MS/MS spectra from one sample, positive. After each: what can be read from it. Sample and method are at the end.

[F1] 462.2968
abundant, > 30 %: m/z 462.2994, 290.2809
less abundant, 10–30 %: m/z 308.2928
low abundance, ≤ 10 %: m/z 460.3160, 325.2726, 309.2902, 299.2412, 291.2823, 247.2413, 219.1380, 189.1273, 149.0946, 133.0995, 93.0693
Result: Small ions: 93.0693 C7H9+. Observed at 7.4 min.

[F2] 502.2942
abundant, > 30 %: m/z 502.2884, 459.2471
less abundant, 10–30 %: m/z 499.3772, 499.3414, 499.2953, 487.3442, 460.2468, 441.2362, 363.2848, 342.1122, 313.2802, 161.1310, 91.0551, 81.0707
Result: Precursor loses C3H6 to 460.2468. Small ions: 161.1310 C12H17+. Observed at 7.7 min.

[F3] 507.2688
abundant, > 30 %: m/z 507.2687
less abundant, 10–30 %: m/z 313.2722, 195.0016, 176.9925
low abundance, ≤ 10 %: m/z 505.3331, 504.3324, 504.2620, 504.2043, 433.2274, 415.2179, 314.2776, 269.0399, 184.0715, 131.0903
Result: A weak lead: LPG 16:0, C22H45O9P, [M+Na]+. This scan alone may not settle the call. Observed at 7.8 min.
Fragment ions: 176.9925 = C3H7NaO5P+; 184.0715 = C9H12O4+•; 195.0016 = C3H9NaO6P+; 313.2722 = C19H37O3+; 415.2179 = C19H37NaO6P+ (loss of C3H8O3); 507.2687 = C22H45NaO9P+ (precursor)

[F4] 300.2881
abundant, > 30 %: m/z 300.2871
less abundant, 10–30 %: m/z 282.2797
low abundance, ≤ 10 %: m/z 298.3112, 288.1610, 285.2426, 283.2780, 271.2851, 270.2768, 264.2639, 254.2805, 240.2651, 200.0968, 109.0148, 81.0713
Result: Likely formula C18H37NO2 ([M+H]+, ion C18H38NO2+). Observed at 7.4 min.
Fragment ions: 270.2768 = C17H36NO+ (loss of CH2O); 282.2797 = C18H36NO+ (loss of H2O); 300.2871 = C18H38NO2+ (precursor)

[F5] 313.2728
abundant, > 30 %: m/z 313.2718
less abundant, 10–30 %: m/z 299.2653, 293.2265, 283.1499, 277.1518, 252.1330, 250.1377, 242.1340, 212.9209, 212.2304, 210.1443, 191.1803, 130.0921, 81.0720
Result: Best ion formula, uncertain: C19H37O3+. The call may need more than this one scan. Much of the strong signal is not assigned to this ion. Observed at 7.6 min.

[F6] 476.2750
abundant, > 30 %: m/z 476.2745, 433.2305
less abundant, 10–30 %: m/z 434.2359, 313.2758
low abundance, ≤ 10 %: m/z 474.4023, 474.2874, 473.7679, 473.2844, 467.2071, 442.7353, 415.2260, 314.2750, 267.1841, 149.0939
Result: Probably LPE 16:0, C21H44NO7P, as [M+Na]+. Observed at 7.4 min.

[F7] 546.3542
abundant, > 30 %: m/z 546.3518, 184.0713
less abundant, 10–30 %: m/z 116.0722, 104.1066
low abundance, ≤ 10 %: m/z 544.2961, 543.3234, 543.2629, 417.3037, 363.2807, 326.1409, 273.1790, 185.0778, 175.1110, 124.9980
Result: A weak lead: LPC 20:3, C28H52NO7P, [M+H]+. Observed at 7.5 min.
Fragment ions: 104.1066 = C5H14NO+; 175.1110 = C12H15O+; 184.0713 = C9H12O4+•; 546.3518 = C28H53NO7P+ (precursor)

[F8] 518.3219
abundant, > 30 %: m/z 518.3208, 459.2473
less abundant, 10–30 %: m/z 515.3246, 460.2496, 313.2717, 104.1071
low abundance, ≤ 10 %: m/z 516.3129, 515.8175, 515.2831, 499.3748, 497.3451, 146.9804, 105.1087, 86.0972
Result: A weak lead: LPC 16:0, C24H50NO7P, [M+Na]+. This scan alone may not settle the call. Observed at 7.5 min.
Fragment ions: 104.1071 = C5H14NO+; 146.9804 = C2H5NaO4P+; 313.2717 = C19H37O3+; 459.2473 = C21H41NaO7P+ (loss of C3H9N); 518.3208 = C24H50NNaO7P+ (precursor)

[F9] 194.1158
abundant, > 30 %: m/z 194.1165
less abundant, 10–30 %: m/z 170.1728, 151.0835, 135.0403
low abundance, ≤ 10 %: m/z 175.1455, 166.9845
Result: Best ion formula, uncertain: C11H16NO2+. This scan alone may not settle the call. Observed at 7.4 min.

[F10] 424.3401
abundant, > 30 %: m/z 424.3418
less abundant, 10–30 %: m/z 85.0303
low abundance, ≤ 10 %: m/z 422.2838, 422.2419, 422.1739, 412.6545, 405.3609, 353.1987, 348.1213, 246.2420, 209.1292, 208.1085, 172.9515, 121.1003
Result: Ion formula C25H46NO4+; adduct and structure open. This scan alone may not settle the call. Observed at 7.6 min.

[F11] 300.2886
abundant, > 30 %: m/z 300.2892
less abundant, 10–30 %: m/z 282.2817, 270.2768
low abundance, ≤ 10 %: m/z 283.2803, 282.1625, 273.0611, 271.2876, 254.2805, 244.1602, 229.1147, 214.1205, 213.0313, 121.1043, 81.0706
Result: Ion formula C18H38NO2+; adduct and structure open. Observed at 7.4 min.

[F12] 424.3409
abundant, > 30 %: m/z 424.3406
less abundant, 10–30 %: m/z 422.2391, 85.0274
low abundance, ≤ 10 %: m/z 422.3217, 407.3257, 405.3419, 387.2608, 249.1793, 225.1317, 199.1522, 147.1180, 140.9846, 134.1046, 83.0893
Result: Ion formula C25H46NO4+; adduct and structure open. This scan alone may not settle the call. Observed at 7.6 min.

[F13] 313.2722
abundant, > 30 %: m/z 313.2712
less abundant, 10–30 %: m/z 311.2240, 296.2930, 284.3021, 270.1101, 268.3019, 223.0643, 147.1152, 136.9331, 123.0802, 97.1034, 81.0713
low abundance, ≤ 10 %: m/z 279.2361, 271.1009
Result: Best ion formula, uncertain: C19H37O3+. Observed at 7.8 min.

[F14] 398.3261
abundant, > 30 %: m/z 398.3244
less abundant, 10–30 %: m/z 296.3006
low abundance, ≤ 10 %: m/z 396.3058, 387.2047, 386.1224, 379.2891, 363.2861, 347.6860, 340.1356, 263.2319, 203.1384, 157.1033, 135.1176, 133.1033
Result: Best ion formula, uncertain: C23H44NO4+. This scan alone may not settle the call. Observed at 7.4 min.

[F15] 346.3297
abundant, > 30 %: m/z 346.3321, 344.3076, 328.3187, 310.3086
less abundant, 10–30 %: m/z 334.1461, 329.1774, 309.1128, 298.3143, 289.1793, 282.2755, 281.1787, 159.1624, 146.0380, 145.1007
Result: Best ion formula, uncertain: C20H44NO3+. Observed at 7.5 min.

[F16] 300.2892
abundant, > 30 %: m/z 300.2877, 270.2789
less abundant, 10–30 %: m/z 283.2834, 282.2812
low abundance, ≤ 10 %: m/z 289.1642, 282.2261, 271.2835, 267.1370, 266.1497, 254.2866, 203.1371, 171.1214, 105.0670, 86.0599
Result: Ion formula C18H38NO2+; adduct and structure open. Observed at 7.5 min.

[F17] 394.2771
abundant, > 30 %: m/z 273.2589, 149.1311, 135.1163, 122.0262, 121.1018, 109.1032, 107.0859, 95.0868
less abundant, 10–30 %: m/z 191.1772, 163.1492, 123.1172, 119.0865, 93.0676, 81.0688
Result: Likely formula C23H39NO2S ([M+H]+, ion C23H40NO2S+). Observed at 7.5 min.

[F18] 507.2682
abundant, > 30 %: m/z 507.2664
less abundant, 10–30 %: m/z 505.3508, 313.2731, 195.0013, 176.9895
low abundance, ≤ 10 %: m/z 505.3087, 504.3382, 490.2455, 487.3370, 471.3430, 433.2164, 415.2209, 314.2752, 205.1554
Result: A weak lead: LPG 16:0, C22H45O9P, [M+Na]+. Observed at 7.7 min.

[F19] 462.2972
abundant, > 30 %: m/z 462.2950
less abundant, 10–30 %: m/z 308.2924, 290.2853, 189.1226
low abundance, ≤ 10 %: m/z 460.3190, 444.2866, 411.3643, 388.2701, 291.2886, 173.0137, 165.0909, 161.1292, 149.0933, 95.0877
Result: Best ion formula, uncertain: C23H45NO6P+. This scan alone may not settle the call. Observed at 7.4 min.

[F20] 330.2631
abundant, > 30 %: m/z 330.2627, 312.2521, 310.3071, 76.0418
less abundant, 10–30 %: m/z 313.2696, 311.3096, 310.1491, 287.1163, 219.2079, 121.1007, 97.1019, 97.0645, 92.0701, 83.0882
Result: Ion formula C18H36NO4+; adduct and structure open. Much of the strong signal is not assigned to this ion. Observed at 7.8 min.

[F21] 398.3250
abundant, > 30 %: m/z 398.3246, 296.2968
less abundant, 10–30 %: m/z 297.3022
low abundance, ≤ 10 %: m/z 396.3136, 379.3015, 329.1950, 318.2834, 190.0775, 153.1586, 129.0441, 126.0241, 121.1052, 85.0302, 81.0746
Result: Ion formula C23H44NO4+; adduct and structure open. This scan alone may not settle the call. Observed at 7.4 min.

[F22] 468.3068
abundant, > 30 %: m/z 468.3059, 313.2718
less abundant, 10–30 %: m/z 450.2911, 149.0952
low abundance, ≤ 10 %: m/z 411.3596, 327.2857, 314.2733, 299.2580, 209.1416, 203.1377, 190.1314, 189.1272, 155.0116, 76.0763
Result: Ion formula C22H47NO7P+; adduct and structure open. This scan alone may not settle the call. Observed at 7.5 min.
Fragment ions: 76.0763 = C3H10NO+; 149.0952 = C10H13O+; 189.1272 = C13H17O+; 299.2580 = C18H35O3+; 313.2718 = C19H37O3+; 468.3059 = C22H47NO7P+ (precursor)

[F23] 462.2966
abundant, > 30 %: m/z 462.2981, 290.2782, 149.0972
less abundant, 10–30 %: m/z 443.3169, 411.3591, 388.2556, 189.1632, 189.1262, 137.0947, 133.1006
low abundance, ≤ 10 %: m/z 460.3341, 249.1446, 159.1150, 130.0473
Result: Best ion formula, uncertain: C23H45NO6P+. This scan alone may not settle the call. Observed at 7.4 min.

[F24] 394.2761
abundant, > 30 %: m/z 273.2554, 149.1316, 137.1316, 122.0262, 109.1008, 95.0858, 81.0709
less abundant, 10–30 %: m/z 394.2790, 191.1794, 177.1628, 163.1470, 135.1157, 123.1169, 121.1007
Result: Tentatively S-geranylgeranyl-cysteine, CC(C)=CCCC(C)=CCCC(C)=CCCC(C)=CCSCC(N)C(=O)O (C23H39NO2S, [M+H]+). Class: Prenol lipids. Observed at 7.6 min.
Fragment ions: 95.0858 = C7H11+; 109.1008 = C8H13+; 121.1007 = C9H13+; 122.0262 = C3H8NO2S+; 123.1169 = C9H15+; 135.1157 = C10H15+; 137.1316 = C10H17+; 149.1316 = C11H17+; 163.1470 = C12H19+; 177.1628 = C13H21+; 191.1794 = C14H23+; 273.2554 = C20H33+; 394.2790 = C23H40NO2S+ (precursor)
Candidates for C23H39NO2S [M+H]+, with the chance of each: S-geranylgeranyl-cysteine, CC(C)=CCCC(C)=CCCC(C)=CCCC(C)=CCSCC(N)C(=O)O: 56%; CC(C)=CCCC(C)=CCC(C=C(C)CCC=C(C)C)SCC(N)C(=O)O: 6%; CC(C)=CCCC(C)=CCCC(C)=CCCC(C)=CCNC(CS)C(=O)O: 5%; CC(C)=CCCC(C)=CCCC(C)=CCCC(C)=CCOC(=O)C(N)CS: 3%; something else: 30%

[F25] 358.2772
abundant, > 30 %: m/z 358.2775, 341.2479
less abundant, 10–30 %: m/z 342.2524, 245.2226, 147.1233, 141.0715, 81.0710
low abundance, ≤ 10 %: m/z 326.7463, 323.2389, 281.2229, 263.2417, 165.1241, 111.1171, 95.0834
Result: Small ions: 147.1233 C5H15N4O+, 111.1171 C8H15+. Observed at 7.4 min.

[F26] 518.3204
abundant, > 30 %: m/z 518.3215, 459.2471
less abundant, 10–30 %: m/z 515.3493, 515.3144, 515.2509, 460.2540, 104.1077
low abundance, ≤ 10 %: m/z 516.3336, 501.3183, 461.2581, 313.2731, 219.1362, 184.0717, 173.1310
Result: Probably LPC 16:0, C24H50NO7P, as [M+Na]+. Observed at 7.5 min.
Fragment ions: 173.1310 = C13H17+; 219.1362 = C14H19O2+; 313.2731 = C19H37O3+; 459.2471 = C21H41NaO7P+ (loss of C3H9N); 518.3215 = C24H50NNaO7P+ (precursor)

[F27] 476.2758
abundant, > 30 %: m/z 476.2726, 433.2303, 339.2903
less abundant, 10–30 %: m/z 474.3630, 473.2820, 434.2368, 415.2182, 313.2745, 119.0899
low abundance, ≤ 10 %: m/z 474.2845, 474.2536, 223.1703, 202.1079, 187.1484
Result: Unknown. Observed at 7.5 min.

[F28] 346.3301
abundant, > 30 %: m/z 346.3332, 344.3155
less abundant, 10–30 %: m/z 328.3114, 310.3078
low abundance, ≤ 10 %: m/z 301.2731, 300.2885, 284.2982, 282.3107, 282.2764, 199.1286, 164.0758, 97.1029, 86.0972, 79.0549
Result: Precursor loses C2H7N to 301.2731, C2H6O to 300.2885. Observed at 7.5 min.

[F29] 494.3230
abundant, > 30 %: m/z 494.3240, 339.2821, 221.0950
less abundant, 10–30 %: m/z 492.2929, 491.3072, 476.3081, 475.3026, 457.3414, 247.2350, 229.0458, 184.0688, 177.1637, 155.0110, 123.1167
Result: Best ion formula, uncertain: C24H49NO7P+. Observed at 7.8 min.

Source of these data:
Source: Mus musculus
Acquired on: maXis
Method: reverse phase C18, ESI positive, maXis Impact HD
Strain: FVB
Material: feces
Extract: ethanol-water (9:1)
Time: 5 months
Genotype: Iga knockout
Health: FVB, NASH driven HCC, no IgA
Antibiotics: none
Treatment: high-fat diet
Data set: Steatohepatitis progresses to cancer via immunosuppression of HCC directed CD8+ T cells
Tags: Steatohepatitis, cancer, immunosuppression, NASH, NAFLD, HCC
